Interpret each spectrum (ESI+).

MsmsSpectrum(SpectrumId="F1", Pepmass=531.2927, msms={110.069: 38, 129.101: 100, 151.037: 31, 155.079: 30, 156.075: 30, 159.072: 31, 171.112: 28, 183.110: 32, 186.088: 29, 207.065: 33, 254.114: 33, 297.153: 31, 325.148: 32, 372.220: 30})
Unknown. Eluted at 182 s.

MsmsSpectrum(SpectrumId="F2", Pepmass=337.1852, msms={114.103: (10, "C5H12N3+"), 119.049: (12, "C8H7O+"), 120.081: (11, "C8H10N+"), 129.106: 9, 145.028: (10, "C9H5O2+"), 147.042: (49, "C7H5N3O+•"), 162.030: (7, "C7H4N3O2+"), 175.038: (56, "C10H7O3+"), 176.042: 7, 177.055: (12, "C10H9O3+"), 207.064: 100, 208.068: 12, 278.138: (9, "C15H20NO4+"), 337.185: (14, "C16H25N4O4+ precursor")})
[M+H]+ of C16H24N4O4; best candidate, uncertain: Sinapoylagmatine, COc1cc(C=CC(=O)NCCCCN=C(N)N)cc(OC)c1O. (p = 0.61). Eluted at 185 s.
Chance of each structure for C16H24N4O4 [M+H]+: Sinapoylagmatine, COc1cc(C=CC(=O)NCCCCN=C(N)N)cc(OC)c1O, p=61%; not listed, p=39%

MsmsSpectrum(SpectrumId="F3", Pepmass=456.2476, msms={120.076: (24, "C3H10N3O2+"), 129.103: 22, 147.044: (100, "C9H7O2+"), 155.119: 33, 172.143: (32, "C8H18N3O+"), 187.143: (34, "C9H19N2O2+"), 189.091: (22, "C12H13O2+"), 199.074: 32, 204.100: (63, "C12H14NO2+"), 212.136: 23, 221.127: (24, "C12H17N2O2+"), 275.173: 25, 292.200: (60, "C16H26N3O2+"), 371.174: (22, "C24H23N2O2+")})
Ion formula probably C25H34N3O5+. (p = 0.55). Eluted at 187 s.

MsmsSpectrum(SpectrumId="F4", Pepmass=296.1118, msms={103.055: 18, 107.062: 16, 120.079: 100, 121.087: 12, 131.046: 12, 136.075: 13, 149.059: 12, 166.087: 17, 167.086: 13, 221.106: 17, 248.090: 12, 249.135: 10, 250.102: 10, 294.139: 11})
Ion formula probably C14H18NO6+. Eluted at 188 s.

MsmsSpectrum(SpectrumId="F5", Pepmass=555.3143, msms={129.101: (23, "C6H13N2O+"), 129.138: (17, "C7H17N2+"), 159.117: (12, "C12H15+"), 163.037: (20, "C7H5N3O2+•"), 191.072: (26, "C14H9N+•"), 198.086: (17, "C8H12N3O3+"), 220.097: (15, "C12H14NO3+"), 248.126: 19, 291.166: (15, "C11H23N4O5+"), 319.199: 25, 331.135: 18, 391.234: 18, 393.287: 28, 555.317: (100, "C30H43N4O6+ precursor")})
Ion C30H43N4O6+, likely [M+H]+ of C30H42N4O6; structure open. This scan alone may not settle the call. (p = 0.76). Eluted at 190 s.

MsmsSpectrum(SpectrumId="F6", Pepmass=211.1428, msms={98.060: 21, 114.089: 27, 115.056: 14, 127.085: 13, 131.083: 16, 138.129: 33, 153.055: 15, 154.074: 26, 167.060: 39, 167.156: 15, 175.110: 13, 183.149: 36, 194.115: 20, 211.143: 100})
Ion formula probably C11H19N2O2+. Eluted at 193 s.

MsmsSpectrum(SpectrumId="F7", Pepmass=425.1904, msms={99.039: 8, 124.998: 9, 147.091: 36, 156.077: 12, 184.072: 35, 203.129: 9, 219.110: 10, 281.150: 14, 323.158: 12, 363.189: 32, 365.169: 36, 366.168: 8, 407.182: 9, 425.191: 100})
Neutral losses: H2O to 407.182, C2H4O2 to 365.169. Ranked ion formulas (unconfirmed): C19H26N6NaO4+ (score 0.59, explains 96%). Top candidate: [M+Na]+ of C19H26N6O4. Assuming C19H26N6NaO4+: fragment formulas: 407.182 C19H24N6NaO3+, 363.189 C18H24N6NaO+, 323.158 C15H20N6NaO+, 219.110 C10H16N2NaO2+, 203.129 C11H15N4+, 184.072 C10H11NNaO+, 147.091 C9H11N2+, 124.998 C4HN2O3+. Eluted at 194 s.

MsmsSpectrum(SpectrumId="F8", Pepmass=412.2078, msms={102.055: (6, "C4H8NO2+"), 104.107: (29, "C5H14NO+"), 124.999: (9, "C2H6O4P+"), 136.076: (12, "C8H10NO+"), 166.091: 9, 184.073: (100, "C5H15NO4P+"), 185.075: 15, 229.148: 13, 230.027: 7, 255.064: 16, 324.122: 7, 335.122: 7, 410.167: 9, 412.205: (22, "C17H35NO8P+ precursor")})
Ion formula probably C17H35NO8P+. (p = 0.58). Eluted at 206 s.
Chance of each structure for C17H34NO8P [M+H]+: CCCCCC(=O)OC(COC(=O)CC)COP(=O)([O-])OCC[N+](C)(C)C, p=14%; CCCCCC(=O)OCC(COP(=O)([O-])OCC[N+](C)(C)C)OC(=O)CC, p=6%; not listed, p=80%

MsmsSpectrum(SpectrumId="F9", Pepmass=428.2023, msms={104.106: (25, "C5H14NO+"), 114.062: 12, 124.999: (24, "C2H6O4P+"), 129.103: 35, 155.080: 12, 166.062: (12, "C5H13NO3P+"), 169.097: 13, 184.072: (100, "C5H15NO4P+"), 201.120: 13, 229.119: (13, "C8H22O5P+"), 231.118: 20, 245.143: 21, 410.195: (13, "C17H33NO8P+"), 428.200: (18, "C17H35NO9P+ precursor")})
Ion formula probably C17H35NO9P+. (p = 0.58). Eluted at 206 s.

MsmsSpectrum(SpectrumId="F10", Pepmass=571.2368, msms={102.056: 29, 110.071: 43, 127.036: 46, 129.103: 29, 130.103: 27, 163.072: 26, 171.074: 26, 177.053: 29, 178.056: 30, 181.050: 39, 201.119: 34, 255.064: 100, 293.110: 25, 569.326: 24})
No annotation. Eluted at 208 s.

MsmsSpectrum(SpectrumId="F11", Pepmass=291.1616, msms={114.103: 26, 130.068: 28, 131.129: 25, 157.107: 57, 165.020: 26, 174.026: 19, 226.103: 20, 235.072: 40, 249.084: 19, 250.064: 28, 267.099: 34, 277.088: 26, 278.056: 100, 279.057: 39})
No annotation. Eluted at 209 s.

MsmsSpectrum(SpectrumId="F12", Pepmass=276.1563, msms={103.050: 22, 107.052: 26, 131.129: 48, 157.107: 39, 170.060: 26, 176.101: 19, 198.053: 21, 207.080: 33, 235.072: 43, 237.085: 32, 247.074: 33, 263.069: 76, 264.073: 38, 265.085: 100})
By mass alone: 131.129 C5H15N4+. Eluted at 212 s.

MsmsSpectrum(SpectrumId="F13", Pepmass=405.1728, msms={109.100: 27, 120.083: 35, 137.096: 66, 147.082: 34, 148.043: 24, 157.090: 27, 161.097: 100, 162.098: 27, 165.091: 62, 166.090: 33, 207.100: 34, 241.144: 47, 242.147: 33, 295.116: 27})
Ranked ion formulas (unconfirmed): C20H26FN4O2S+ (score 0.77, explains 92%). Top candidate: [M+H]+ of C20H25FN4O2S. Assuming C20H26FN4O2S+: fragment formulas: 166.090 C6H16NO2S+, 165.091 C10H13O2+, 148.043 C5H10NO2S+, 147.082 C7H12FO2+, 120.083 C5H14NS+, 109.100 C8H13+. Eluted at 216 s.

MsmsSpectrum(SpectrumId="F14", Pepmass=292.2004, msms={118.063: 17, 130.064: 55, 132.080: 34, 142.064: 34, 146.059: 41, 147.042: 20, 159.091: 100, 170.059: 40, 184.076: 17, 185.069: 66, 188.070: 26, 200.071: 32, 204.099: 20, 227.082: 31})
Ion formula probably C16H26N3O2+. This spectrum alone may not be enough to confirm it. Eluted at 219 s.

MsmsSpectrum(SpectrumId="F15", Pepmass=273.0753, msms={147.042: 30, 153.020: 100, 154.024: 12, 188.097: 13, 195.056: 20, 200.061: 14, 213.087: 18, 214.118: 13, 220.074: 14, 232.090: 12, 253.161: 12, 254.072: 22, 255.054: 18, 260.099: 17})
Ion formula probably C15H13O5+. Some main peaks are unassigned, so the spectrum may be mixed. Eluted at 223 s.

MsmsSpectrum(SpectrumId="F16", Pepmass=361.1384, msms={129.102: (33, "C6H13N2O+"), 135.081: (23, "C9H11O+"), 212.105: (65, "C14H14NO+"), 213.109: 20, 228.098: (25, "C11H16O5+•"), 256.096: (100, "C15H14NO3+"), 257.104: (26, "C15H15NO3+•"), 258.110: (39, "C15H16NO3+"), 283.109: 42, 284.091: (79, "C16H14NO4+"), 298.107: (51, "C17H16NO4+"), 308.089: (31, "C18H14NO4+"), 326.101: (40, "C18H16NO5+"), 359.196: 24})
Ion C18H21N2O6+, likely [M+H]+ of C18H20N2O6; structure open. (p = 0.82). Eluted at 226 s.

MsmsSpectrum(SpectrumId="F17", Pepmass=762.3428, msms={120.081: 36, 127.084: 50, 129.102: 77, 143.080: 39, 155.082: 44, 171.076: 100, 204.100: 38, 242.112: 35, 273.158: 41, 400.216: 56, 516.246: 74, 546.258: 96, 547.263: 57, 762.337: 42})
By mass alone: 171.076 C7H11N2O3+, 129.102 C6H13N2O+, 120.081 C8H10N+. Possible markers: 120.081 (phenylalanine immonium). Eluted at 228 s.

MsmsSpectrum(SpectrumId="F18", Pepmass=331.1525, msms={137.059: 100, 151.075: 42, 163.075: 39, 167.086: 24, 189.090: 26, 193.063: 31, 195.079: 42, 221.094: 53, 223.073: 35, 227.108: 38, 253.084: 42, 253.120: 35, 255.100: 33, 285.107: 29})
Ion formula probably C19H23O5+. This scan alone may not settle the call. Eluted at 232 s.

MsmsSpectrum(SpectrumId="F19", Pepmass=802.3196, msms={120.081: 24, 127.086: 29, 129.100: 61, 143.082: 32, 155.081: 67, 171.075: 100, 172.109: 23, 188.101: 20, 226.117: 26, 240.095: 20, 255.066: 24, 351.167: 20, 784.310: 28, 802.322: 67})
Neutral losses: H2O to 784.310. By mass alone: 127.086 C6H11N2O+, 120.081 C8H10N+. Possible markers: 120.081 (phenylalanine immonium). Eluted at 232 s.

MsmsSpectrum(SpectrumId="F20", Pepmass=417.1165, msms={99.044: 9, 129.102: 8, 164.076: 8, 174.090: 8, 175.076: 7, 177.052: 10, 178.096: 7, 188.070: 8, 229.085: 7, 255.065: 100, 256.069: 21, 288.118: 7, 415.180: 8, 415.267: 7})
Neutral losses: C6H10O5 to 255.065. By mass alone: 99.044 C5H7O2+. Eluted at 232 s.

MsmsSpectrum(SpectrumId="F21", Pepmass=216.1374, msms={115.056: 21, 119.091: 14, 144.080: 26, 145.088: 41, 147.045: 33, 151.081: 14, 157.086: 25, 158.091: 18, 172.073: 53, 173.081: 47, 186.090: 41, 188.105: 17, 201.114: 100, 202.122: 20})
The ion is C14H18NO+. Some main peaks are unassigned, so the spectrum may be mixed. Eluted at 233 s.

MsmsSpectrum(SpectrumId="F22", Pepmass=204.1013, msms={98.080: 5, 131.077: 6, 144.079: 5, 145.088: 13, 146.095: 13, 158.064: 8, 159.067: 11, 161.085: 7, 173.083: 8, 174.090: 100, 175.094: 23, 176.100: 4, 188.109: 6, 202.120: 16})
Ion C12H14NO2+, likely [M+H]+ of C12H13NO2; structure open. Eluted at 235 s.

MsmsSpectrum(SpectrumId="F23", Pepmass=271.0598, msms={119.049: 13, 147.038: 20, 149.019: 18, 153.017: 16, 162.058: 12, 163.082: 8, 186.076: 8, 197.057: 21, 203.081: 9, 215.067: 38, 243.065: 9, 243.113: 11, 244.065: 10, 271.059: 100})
Ion formula probably C15H11O5+. Eluted at 236 s.

MsmsSpectrum(SpectrumId="F24", Pepmass=265.0976, msms={122.059: (9, "C7H8NO+"), 158.058: 12, 185.067: 9, 186.057: 13, 205.075: (9, "C14H9N2+"), 206.083: (100, "C14H10N2+•"), 207.089: 35, 208.098: 9, 219.088: 19, 220.092: 10, 235.086: (11, "C15H11N2O+"), 247.087: (36, "C16H11N2O+"), 248.091: 16, 265.096: (85, "C16H13N2O2+ precursor")})
Ion formula probably C16H13N2O2+. This scan alone may not settle the call. (p = 0.83). Eluted at 240 s.
Chance of each structure for C16H12N2O2 [M+H]+: Perlolyrine, OCc1ccc(-c2nccc3c2[nH]c2ccccc23)o1, p=33%; OCc1ccc(-c2nccc3[nH]c4ccccc4c23)o1, p=8%; not listed, p=59%

MsmsSpectrum(SpectrumId="F25", Pepmass=477.1366, msms={229.030: 10, 271.059: (52, "C15H11O5+"), 272.061: 12, 327.084: (100, "C18H15O6+"), 328.087: 26, 352.095: (12, "C20H16O6+•"), 353.102: (20, "C20H17O6+"), 357.095: (68, "C19H17O7+"), 358.098: 12, 367.116: (29, "C21H19O6+"), 381.094: (31, "C21H17O7+"), 405.095: (16, "C23H17O7+"), 423.105: (15, "C23H19O8+"), 441.118: (15, "C23H21O9+")})
Likely COc1cc(-c2cc(=O)c3c(O)c(C4OC(CO)C(O)C(O)C4O)c(OC)cc3o2)ccc1O or a close isomer (C23H24O11, [M+H]+). (p = 0.80). Eluted at 241 s.

MsmsSpectrum(SpectrumId="F26", Pepmass=533.1277, msms={110.071: 4, 127.037: 6, 129.101: 9, 145.029: 4, 147.044: (6, "C9H7O2+"), 163.038: (7, "C9H7O3+"), 171.109: 5, 204.098: 6, 220.096: 4, 270.052: 4, 271.058: (5, "C15H11O5+"), 285.074: (100, "C16H13O5+"), 286.077: 20, 287.052: 13})
Ion C25H25O13+, likely [M+H]+ of C25H24O13; structure open. (p = 0.90). Eluted at 241 s.
Chance of each structure for C25H24O13 [M+H]+: COc1ccc(-c2cc(=O)c3c(O)cc(OC4OC(COC(=O)CC(=O)O)C(O)C(O)C4O)cc3o2)cc1, p=7%; COc1ccc(-c2cc(=O)c3c(O)cc(OC4OC(CO)C(O)C(OC(=O)CC(=O)O)C4O)cc3o2)cc1, p=4%; not listed, p=89%

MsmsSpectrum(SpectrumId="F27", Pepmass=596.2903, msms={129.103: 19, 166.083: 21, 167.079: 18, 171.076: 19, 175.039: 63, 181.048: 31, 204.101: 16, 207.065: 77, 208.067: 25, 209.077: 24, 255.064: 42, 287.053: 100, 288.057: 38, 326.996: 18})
Unassigned. Eluted at 245 s.

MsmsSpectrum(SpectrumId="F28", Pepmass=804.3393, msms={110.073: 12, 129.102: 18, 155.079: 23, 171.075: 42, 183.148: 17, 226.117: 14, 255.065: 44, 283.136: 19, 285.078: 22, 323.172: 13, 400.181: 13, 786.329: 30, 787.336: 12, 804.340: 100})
Neutral losses: H2O to 786.329. By mass alone: 171.075 C7H11N2O3+. Eluted at 248 s.

MsmsSpectrum(SpectrumId="F29", Pepmass=202.1222, msms={117.063: 10, 130.064: (18, "C9H8N+"), 132.081: (10, "C9H10N+"), 143.077: 11, 144.079: 35, 145.087: 34, 146.096: (19, "C10H12N+"), 147.068: (13, "C9H9NO+•"), 159.065: 30, 162.085: 14, 174.090: (100, "C11H12NO+"), 175.093: 20, 188.106: (24, "C12H14NO+"), 202.120: (24, "C13H16NO+ precursor")})
Ion C13H16NO+, likely [M+H]+ of C13H15NO; structure open. (p = 0.80). Eluted at 255 s.
Chance of each structure for C13H15NO [M+H]+: 6-ethoxy-2,4-dimethylquinoline, CCOc1ccc2nc(C)cc(C)c2c1, p=15%; O=Cc1cc2c3c(c1)CCCN3CCC2, p=8%; not listed, p=77%

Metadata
Source given for the study: Mus musculus
Acquired on: maXis
Preparation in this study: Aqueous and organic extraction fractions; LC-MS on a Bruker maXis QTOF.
Sample: material: chow diet; extract: aqueous
Title: Mouse dataset
Repository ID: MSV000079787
